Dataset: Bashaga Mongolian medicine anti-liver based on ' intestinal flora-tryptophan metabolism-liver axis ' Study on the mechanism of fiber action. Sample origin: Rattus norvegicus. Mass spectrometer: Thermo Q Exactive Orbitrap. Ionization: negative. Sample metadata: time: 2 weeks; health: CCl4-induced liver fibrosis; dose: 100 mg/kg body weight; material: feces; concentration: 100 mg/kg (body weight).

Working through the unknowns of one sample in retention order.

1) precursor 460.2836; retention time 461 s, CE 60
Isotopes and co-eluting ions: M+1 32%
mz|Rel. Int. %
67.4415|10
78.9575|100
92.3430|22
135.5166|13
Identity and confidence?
Best ion formula, uncertain: C23H43NO6P-. Another ion of the same compound would help confirm this. Much of the strong signal is not assigned to this ion.

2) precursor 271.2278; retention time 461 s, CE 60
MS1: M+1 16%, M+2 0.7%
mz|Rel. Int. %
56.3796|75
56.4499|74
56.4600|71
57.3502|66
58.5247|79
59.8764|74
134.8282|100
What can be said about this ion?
Best ion formula, uncertain: C16H31O3-. A better scan would help confirm this. Much of the strong signal is not assigned to this ion.

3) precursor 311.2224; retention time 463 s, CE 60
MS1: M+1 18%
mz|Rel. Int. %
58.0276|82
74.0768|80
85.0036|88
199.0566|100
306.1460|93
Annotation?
Best ion formula, uncertain: C18H31O4-. Much of the strong signal is not assigned to this ion.
